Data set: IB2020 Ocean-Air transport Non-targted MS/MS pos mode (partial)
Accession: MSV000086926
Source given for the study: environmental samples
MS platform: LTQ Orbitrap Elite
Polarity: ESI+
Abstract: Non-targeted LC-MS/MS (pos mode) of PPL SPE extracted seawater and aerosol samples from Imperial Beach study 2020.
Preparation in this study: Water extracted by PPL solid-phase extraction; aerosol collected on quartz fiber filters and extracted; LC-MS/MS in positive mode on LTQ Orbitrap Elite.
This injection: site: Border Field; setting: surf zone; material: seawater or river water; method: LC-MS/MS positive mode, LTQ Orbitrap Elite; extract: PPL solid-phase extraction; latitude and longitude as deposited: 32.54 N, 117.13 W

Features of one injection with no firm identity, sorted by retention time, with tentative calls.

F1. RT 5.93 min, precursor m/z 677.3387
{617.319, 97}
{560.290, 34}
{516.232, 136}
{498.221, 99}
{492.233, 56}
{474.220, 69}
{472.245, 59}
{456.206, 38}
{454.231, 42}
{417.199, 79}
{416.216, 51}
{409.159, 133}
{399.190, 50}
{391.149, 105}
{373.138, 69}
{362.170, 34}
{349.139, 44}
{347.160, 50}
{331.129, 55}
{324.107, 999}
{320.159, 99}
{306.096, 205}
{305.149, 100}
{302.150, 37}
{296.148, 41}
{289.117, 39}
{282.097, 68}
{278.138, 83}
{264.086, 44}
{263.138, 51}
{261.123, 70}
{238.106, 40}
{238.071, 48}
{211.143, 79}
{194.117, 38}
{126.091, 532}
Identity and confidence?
Fragments with one fitting formula: 126.091 C7H12NO+. Tentative formulas, best first: C33H49N4O11+, score 0.10. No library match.

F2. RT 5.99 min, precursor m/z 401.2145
{401.213, 999} "C18H34NaO8+ (precursor)"
{330.196, 48}
{329.192, 389} "C15H30NaO6+"
{163.075, 35} "C10H11O2+"
Identity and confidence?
Best ion formula, uncertain: C18H34NaO8+.

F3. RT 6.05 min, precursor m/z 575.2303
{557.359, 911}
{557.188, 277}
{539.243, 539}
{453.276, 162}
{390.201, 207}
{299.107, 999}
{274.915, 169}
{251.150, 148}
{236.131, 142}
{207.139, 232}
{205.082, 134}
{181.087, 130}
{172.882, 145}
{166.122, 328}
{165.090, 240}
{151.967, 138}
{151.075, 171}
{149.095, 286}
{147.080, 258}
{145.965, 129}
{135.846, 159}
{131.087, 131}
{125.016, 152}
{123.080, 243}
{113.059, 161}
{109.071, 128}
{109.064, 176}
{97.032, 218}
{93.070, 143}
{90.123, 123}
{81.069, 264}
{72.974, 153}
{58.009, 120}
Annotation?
Fragments with one fitting formula: 166.122 C10H16NO+, 151.075 C9H11O2+, 149.095 C10H13O+, 123.080 C8H11O+, 113.059 C6H9O2+, 109.064 C7H9O+, 93.070 C7H9+, 81.069 C6H9+. Formula: undetermined. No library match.

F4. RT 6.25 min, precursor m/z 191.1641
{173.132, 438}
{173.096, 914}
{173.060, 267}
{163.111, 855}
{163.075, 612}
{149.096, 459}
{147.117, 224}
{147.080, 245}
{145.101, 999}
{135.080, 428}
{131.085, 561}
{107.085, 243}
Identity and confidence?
Formula: undetermined. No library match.

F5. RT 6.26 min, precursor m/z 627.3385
{609.315, 55}
{597.601, 25}
{591.310, 46}
{527.296, 72}
{509.307, 76}
{502.239, 76}
{491.302, 267}
{484.242, 191} "C26H34N3O6+"
{466.230, 72}
{448.226, 25}
{424.218, 58}
{417.200, 54} "C22H29N2O6+"
{415.181, 49} "C17H27N4O8+"
{399.189, 72} "C22H27N2O5+"
{384.227, 124} "C22H30N3O3+"
{377.169, 126} "C19H25N2O6+"
{366.216, 327} "C22H28N3O2+"
{359.159, 121} "C19H23N2O5+"
{354.218, 85}
{324.817, 27}
{309.180, 279} "C16H25N2O4+"
{293.185, 68} "C16H25N2O3+"
{292.117, 251} "C15H18NO5+"
{291.169, 999} "C16H23N2O3+"
{289.154, 25}
{281.156, 28}
{275.175, 136} "C16H23N2O2+"
{251.108, 25}
{212.092, 46} "C10H14NO4+"
{184.097, 64} "C9H14NO3+"
{168.102, 83} "C9H14NO2+"
{166.085, 96} "C9H12NO2+"
{151.076, 27}
{150.091, 66} "C9H12NO+"
{137.096, 36}
{126.091, 204} "C7H12NO+"
Which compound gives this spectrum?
Best ion formula, uncertain: C33H47N4O8+.

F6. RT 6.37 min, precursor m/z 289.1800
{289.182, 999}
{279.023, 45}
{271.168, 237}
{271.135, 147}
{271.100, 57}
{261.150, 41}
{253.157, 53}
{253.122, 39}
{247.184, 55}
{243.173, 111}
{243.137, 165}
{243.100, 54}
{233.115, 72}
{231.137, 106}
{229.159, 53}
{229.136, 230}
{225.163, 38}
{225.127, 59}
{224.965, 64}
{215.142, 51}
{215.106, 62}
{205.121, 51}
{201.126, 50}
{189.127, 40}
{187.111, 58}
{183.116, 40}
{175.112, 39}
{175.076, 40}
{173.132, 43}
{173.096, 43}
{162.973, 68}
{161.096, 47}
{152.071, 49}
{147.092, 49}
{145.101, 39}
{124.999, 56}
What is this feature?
Precursor loses H2O to 271.168, 2 H2O to 253.157, CH2O2 to 243.173, C2H6O to 243.137. Fragments with one fitting formula: 173.132 C13H17+, 145.101 C11H13+. Formula: undetermined. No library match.

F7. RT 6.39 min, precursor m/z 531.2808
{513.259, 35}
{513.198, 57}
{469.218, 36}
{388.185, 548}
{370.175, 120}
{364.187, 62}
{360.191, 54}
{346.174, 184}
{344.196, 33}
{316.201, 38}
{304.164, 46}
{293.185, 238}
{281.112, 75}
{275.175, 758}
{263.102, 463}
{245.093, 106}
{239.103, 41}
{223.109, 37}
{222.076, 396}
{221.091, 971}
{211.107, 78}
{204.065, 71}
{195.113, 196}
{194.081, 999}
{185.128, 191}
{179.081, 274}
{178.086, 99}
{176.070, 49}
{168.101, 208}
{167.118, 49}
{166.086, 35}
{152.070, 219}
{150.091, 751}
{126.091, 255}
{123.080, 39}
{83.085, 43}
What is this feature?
Fragments with one fitting formula: 152.070 C8H10NO2+, 150.091 C9H12NO+, 126.091 C7H12NO+. Tentative formulas, best first: C27H39N4O7+, score 0.34. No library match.

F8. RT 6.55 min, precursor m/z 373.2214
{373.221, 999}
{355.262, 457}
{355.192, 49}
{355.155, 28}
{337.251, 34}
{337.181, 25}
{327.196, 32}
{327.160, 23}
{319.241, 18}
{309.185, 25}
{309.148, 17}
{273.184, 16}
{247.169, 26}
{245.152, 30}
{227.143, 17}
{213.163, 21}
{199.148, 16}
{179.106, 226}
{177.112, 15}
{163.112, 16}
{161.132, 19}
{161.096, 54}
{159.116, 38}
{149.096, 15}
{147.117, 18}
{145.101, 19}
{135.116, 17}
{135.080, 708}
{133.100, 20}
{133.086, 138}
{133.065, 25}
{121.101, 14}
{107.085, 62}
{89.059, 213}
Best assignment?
Fragments with one fitting formula: 159.116 C12H15+, 135.080 C9H11O+, 133.086 C6H13O3+, 107.085 C8H11+, 89.059 C4H9O2+. Often a marker: 133.086 (polyethylene glycol unit), 89.059 (polyethylene glycol unit); isomers are possible. Formula: undetermined. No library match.

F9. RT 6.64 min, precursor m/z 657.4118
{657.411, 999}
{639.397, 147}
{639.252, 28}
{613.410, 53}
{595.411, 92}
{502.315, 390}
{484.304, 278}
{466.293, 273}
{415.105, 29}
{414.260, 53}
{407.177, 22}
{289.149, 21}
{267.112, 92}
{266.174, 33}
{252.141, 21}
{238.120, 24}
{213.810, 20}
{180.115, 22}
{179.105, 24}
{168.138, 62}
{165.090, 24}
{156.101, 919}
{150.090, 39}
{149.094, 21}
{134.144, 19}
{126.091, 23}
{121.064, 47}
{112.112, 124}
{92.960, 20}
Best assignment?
Fragments with one fitting formula: 168.138 C10H18NO+, 156.101 C8H14NO2+, 121.064 C8H9O+, 112.112 C7H14N+. Formula: undetermined. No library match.

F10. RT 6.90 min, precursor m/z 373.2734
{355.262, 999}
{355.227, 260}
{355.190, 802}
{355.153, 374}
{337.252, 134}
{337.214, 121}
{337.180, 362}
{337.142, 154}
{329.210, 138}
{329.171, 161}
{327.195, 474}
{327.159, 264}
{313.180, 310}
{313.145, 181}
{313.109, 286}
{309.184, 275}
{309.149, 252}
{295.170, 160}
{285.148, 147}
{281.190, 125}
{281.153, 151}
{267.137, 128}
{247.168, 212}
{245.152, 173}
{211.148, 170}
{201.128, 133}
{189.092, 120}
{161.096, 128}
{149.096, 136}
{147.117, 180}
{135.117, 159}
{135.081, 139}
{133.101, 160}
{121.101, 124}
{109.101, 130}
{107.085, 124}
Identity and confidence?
The ion is C24H37O3+.

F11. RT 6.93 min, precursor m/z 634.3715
{616.390, 48}
{536.392, 999} "C31H54NO6+"
{518.382, 391}
{500.373, 173}
{392.181, 87} "C17H31NO7P+"
{364.186, 50}
{306.242, 37}
{294.205, 260} "C17H28NO3+"
{266.210, 114} "C16H28NO2+"
{198.149, 49} "C11H20NO2+"
{156.101, 192} "C8H14NO2+"
What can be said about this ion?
Best ion formula, uncertain: C31H57NO10P+.

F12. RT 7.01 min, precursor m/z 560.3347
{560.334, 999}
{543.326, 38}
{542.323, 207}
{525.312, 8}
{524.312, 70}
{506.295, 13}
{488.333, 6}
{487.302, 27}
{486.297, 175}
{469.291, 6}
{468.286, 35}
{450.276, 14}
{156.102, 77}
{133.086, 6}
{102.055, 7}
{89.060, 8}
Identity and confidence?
Precursor loses H2O to 542.323, 2 H2O to 524.312. Tentative formulas, best first: C28H51NO8P+, score 0.76; C33H47NNaO5+, score 0.17. Top candidate: [M+H]+ of C28H50NO8P. If C28H51NO8P+: peaks explained: 542.323 C28H49NO7P+, 524.312 C28H47NO6P+, 486.297 C25H45NO6P+, 468.286 C25H43NO5P+, 450.276 C25H41NO4P+, 156.102 C8H14NO2+. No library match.

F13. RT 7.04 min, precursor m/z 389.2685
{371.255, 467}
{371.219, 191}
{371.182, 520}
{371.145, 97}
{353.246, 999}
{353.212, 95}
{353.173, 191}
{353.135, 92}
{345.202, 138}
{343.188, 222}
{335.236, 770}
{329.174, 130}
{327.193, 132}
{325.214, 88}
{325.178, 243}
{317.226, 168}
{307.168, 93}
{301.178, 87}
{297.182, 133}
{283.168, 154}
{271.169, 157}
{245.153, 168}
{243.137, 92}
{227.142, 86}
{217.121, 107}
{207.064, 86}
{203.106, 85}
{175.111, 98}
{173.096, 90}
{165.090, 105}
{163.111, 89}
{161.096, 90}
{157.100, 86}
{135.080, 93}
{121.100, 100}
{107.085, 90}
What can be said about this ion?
Ion C24H37O4+, likely [M+H]+ of C24H36O4; structure open.

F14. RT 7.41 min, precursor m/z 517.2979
{517.297, 999} "C24H46NaO10+ (precursor)"
{446.280, 21}
{445.276, 317} "C21H42NaO8+"
{178.115, 11}
{177.112, 19} "C8H17O4+"
{173.153, 12}
{134.089, 21}
{133.086, 79} "C6H13O3+"
{129.127, 10}
{117.090, 10}
{90.063, 21}
{89.059, 104} "C4H9O2+"
{86.104, 12}
{85.101, 39} "C6H13+"
{73.064, 7}
Which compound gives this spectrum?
Ion C24H46NaO10+, likely [M+Na]+ of C24H46O10; structure open.
Candidates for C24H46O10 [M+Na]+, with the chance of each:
  10% CCCCCCCCC(=O)OCCOCCOCCOCCOCCOCCOCCC(=O)O
  90% other

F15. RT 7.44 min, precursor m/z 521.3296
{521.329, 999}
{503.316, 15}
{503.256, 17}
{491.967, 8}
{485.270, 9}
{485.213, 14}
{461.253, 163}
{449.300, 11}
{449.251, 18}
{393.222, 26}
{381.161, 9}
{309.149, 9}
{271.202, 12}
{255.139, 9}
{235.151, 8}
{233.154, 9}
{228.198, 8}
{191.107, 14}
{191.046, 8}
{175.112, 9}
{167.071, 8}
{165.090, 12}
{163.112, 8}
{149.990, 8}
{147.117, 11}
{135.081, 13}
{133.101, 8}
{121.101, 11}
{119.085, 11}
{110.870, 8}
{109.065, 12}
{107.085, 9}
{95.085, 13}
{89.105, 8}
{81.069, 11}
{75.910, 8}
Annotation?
The ion is C24H50NaO10+. Another ion of the same compound would help confirm this.

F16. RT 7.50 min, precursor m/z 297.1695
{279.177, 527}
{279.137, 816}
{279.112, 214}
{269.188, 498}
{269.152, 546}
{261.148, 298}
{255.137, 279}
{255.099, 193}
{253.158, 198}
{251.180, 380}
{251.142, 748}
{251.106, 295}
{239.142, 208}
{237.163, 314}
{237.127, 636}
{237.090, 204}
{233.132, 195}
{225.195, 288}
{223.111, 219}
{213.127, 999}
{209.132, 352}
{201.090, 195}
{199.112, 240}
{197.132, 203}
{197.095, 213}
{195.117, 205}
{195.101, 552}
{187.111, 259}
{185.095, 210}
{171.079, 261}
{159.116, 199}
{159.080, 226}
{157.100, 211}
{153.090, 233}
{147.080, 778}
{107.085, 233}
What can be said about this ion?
Best ion formula, uncertain: C16H25O5+.
